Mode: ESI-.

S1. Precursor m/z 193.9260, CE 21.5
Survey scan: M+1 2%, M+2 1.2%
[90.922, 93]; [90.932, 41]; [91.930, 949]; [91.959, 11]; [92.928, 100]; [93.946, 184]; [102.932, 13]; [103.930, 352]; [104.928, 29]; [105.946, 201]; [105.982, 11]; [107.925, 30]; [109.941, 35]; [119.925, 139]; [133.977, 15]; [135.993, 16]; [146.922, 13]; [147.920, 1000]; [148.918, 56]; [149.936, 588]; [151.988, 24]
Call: Reads as inorganic or metal-containing ion. Confidence 0.80. It comes off at 2.6 min.

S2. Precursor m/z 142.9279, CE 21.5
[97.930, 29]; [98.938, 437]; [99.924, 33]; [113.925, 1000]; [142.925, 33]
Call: Reads as inorganic or metal-containing ion. Confidence 0.80. It comes off at 2.6 min.

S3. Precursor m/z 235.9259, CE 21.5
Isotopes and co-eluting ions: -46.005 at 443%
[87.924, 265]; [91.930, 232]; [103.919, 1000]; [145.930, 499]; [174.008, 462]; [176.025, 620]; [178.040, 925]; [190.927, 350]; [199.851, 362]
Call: Reads as inorganic or metal-containing ion. Confidence 0.80. It comes off at 2.6 min.

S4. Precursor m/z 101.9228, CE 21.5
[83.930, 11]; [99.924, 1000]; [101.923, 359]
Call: Reads as inorganic or metal-containing ion. This scan alone may not settle the call. Confidence 0.78. The spectrum may be mixed. It comes off at 2.7 min.

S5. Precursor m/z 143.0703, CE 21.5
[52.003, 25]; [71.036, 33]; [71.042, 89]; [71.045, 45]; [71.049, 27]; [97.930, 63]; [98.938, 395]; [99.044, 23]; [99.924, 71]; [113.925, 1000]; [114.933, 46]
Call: Reads as inorganic or metal-containing ion. Confidence 0.80. The spectrum may be mixed. It comes off at 2.7 min.

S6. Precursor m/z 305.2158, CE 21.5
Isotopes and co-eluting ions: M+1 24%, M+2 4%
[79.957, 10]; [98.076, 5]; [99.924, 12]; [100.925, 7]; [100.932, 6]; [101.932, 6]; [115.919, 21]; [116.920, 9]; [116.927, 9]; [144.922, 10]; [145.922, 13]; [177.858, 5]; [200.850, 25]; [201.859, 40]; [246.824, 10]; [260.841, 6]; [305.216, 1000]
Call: Ion formula probably C16H33O3S-. It comes off at 2.7 min.

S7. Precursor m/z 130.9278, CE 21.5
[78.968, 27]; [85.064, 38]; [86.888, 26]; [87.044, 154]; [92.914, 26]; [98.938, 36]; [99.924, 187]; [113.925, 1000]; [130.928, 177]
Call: Reads as inorganic or metal-containing ion. Confidence 0.80. It comes off at 2.7 min.

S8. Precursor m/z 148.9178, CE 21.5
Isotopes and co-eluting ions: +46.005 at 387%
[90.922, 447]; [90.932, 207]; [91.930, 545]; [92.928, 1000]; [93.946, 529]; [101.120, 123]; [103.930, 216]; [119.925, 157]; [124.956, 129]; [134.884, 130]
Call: Reads as inorganic or metal-containing ion. Confidence 0.80. It comes off at 2.7 min.

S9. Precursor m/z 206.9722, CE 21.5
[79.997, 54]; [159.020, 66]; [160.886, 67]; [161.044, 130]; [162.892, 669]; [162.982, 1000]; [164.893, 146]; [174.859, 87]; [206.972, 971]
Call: Reads as inorganic or metal-containing ion. Confidence 0.80. It comes off at 2.7 min.

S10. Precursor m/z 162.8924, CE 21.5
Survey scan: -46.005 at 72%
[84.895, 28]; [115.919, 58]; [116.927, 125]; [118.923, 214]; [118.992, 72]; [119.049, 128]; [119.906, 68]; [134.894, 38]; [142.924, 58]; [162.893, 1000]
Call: Reads as inorganic or metal-containing ion. Confidence 0.80. It comes off at 2.7 min.

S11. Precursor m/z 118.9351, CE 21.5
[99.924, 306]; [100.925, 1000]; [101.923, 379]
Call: Reads as inorganic or metal-containing ion. This scan alone may not settle the call. Confidence 0.78. The spectrum may be mixed. It comes off at 2.7 min.

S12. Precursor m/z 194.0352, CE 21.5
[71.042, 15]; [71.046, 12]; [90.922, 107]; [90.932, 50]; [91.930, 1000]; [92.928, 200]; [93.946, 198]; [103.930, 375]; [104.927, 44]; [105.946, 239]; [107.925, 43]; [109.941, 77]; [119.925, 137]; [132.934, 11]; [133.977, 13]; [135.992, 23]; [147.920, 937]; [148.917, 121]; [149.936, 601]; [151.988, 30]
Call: Reads as inorganic or metal-containing ion. Confidence 0.80. The spectrum may be mixed. It comes off at 2.7 min.

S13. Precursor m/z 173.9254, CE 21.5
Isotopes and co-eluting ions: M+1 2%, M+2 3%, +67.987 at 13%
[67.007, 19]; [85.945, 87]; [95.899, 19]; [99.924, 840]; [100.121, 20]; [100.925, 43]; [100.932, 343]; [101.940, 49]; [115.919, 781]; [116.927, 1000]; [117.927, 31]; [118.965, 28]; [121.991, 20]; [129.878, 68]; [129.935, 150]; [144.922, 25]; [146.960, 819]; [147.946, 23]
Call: Reads as inorganic or metal-containing ion. Confidence 0.80. It comes off at 2.7 min.

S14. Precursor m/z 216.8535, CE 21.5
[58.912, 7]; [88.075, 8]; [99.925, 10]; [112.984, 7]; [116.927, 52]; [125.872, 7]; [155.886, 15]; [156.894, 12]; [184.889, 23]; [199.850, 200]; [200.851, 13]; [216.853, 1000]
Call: Reads as inorganic or metal-containing ion. Confidence 0.80. It comes off at 2.7 min.

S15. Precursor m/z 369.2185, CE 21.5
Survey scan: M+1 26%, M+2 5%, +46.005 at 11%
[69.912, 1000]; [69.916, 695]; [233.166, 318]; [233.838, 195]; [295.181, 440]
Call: Ion formula probably C22H29N2O3-. This scan alone may not settle the call. Some main peaks are unassigned, so the spectrum may be mixed. It comes off at 2.7 min.

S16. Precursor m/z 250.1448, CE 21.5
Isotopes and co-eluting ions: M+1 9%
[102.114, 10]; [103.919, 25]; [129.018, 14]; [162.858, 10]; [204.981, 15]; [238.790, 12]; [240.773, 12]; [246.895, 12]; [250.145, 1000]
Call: Reads as inorganic or metal-containing ion. This scan alone may not settle the call. Confidence 0.78. It comes off at 2.7 min.

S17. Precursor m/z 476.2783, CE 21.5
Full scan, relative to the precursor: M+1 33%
[54.026, 37]; [196.037, 63] C5H11NO5P-; [279.233, 1000] C18H31O2-; [476.278, 671] C23H43NO7P- precursor
Call: Probably LPE 18:2, C23H44NO7P, as [M-H]-. Confidence 0.81. It comes off at 2.7 min.

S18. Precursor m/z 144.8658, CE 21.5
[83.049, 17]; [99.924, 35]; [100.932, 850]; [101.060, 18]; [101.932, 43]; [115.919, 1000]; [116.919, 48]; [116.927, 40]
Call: Reads as inorganic or metal-containing ion. Confidence 0.80. The spectrum may be mixed. It comes off at 2.7 min.

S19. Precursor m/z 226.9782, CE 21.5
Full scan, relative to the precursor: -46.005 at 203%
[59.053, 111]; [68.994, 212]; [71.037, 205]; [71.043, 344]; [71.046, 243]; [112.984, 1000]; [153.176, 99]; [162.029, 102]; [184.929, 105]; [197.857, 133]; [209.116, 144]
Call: Reads as inorganic or metal-containing ion. This scan alone may not settle the call. Confidence 0.78. It comes off at 2.7 min.

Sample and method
Source: Solanum lycopersicum
MS platform: Thermo Q Exactive Plus Orbitrap
Preparation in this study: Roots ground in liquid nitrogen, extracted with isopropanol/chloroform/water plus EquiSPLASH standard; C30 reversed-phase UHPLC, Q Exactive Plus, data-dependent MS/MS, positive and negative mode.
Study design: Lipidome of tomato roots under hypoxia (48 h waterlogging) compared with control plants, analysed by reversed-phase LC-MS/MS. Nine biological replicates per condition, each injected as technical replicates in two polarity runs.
Strain: Moneymaker
Extract: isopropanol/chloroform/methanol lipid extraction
Treatment: control (no waterlogging)
Method: C30 reversed phase, negative mode
Material: roots
Data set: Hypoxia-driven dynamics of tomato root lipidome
